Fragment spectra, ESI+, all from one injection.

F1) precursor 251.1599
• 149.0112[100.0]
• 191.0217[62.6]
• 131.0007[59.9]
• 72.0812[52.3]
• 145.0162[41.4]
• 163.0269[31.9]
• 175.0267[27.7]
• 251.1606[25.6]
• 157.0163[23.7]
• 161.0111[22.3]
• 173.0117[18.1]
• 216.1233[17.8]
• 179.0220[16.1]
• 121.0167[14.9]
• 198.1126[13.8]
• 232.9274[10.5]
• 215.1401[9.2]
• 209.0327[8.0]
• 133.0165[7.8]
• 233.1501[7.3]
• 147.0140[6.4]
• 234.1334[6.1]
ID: Neutral losses: H2O + NH3 to 216.1233. The ion is C10H23N2O5+. This scan alone may not settle the call. Some main peaks are unassigned, so the spectrum may be mixed. RT = 0.2 min

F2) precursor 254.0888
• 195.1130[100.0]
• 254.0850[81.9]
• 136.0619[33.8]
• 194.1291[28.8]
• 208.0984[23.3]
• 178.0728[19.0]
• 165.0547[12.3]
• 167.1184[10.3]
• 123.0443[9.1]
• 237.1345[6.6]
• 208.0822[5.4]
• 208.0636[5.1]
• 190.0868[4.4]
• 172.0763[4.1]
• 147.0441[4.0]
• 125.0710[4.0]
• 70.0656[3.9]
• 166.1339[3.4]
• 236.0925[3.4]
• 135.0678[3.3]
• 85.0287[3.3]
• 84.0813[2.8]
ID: By mass alone: 136.0619 C5H6N5+, 123.0443 C7H7O2+. Often a marker: 136.0619 (protonated adenine); isomers are possible. Formula: undetermined. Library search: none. RT = 0.4 min

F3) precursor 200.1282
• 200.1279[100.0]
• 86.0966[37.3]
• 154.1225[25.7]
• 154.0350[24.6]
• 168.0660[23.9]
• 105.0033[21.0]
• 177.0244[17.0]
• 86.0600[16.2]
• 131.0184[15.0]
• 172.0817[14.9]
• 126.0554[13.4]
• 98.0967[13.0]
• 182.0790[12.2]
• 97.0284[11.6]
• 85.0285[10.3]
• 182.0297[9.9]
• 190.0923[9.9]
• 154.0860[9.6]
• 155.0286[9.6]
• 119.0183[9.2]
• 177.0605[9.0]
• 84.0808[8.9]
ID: Neutral losses: CH2O2 to 154.1225, C2H6O to 154.0860. Fragment formulas: 154.1225 C9H16NO+, 86.0966 C5H12N+. Ion C10H18NO3+, likely [M+H]+ of C10H17NO3; structure open. RT = 0.4 min

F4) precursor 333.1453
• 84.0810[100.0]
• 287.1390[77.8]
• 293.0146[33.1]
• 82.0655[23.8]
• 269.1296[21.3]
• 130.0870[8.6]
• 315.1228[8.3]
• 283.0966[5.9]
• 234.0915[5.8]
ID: Neutral losses: CH2O2 to 287.1390, CH2O2 + H2O to 269.1296. By mass alone: 130.0870 C6H12NO2+, 84.0810 C5H10N+, 82.0655 C5H8N+. Often a marker: 84.0810 (lysine or pipecolate immonium); isomers are possible. Formula: undetermined. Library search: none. RT = 2.2 min

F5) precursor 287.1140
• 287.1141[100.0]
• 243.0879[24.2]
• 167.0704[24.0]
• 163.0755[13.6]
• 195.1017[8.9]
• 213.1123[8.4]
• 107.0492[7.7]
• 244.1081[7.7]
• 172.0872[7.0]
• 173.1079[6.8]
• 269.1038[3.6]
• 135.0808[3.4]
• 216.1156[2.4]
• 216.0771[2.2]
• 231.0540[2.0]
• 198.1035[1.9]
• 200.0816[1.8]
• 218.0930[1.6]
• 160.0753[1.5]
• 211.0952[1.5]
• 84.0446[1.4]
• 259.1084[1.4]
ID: Neutral losses: H2O to 269.1038, HNCO to 244.1081. Tentatively 10-(2-hydroxyethyl)-7,8-dimethylbenzo[g]pteridine-2,4-dione, Cc1cc2nc3c(=O)[nH]c(=O)nc-3n(CCO)c2cc1C (C14H14N4O3, [M+H]+). Likely class: Pteridines and derivatives. RT = 2.5 min.
Chance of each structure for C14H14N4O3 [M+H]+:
  10-(2-hydroxyethyl)-7,8-dimethylbenzo[g]pteridine-2,4-dione, Cc1cc2nc3c(=O)[nH]c(=O)nc-3n(CCO)c2cc1C, p=55%
  Cc1cc2nc3nc(O)n(CCO)c(=O)c3nc2cc1C (in silico), p=3%
  other, p=42%

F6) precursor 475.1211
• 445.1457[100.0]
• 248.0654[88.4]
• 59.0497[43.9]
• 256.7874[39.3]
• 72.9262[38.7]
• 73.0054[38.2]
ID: Tentative composition C21H24NaO11+. This scan alone may not settle the call. RT = 2.8 min

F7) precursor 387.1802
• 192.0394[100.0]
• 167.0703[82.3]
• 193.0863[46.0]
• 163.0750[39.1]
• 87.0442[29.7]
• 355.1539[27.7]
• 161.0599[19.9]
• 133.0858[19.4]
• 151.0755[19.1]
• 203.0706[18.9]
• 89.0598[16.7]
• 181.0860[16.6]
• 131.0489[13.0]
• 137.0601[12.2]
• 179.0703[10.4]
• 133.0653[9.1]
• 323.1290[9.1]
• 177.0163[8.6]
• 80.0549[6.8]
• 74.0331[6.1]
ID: Neutral losses: CH4O to 355.1539. The ion is C22H27O6+. RT = 2.9 min.
Chance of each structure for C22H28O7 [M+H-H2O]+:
  COCC=Cc1ccc(OC(CO)Cc2cc(OC)c(O)c(OC)c2)c(OC)c1 (in silico), p=12%
  COCC=Cc1ccc(OC(COC)C(O)c2ccc(O)c(OC)c2)c(OC)c1, p=8%
  other, p=80%

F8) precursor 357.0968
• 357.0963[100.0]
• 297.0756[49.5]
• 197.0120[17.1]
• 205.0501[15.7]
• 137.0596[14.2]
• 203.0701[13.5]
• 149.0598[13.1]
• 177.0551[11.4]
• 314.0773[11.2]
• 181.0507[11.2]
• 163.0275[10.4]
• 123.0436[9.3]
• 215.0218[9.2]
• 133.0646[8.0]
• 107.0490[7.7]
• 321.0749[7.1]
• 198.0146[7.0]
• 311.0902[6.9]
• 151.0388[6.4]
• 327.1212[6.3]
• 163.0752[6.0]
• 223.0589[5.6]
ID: Neutral losses: 2 H2O to 321.0749, C2H4O2 to 297.0756. Ion C19H17O7+, likely [M+H]+ of C19H16O7; structure open. RT = 3.0 min

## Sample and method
Species: Homo sapiens
Mass spectrometer: Q Exactive
Sample metadata: time: day 25; material: feces swab; clinical group: Staphylococcus aureus device infection; treatment: bacteriophage therapy with antibiotics; method: C18 reverse phase, positive ESI, Q Exactive; extract: ethanol-water (9:1)
Dataset: Bacteriophage
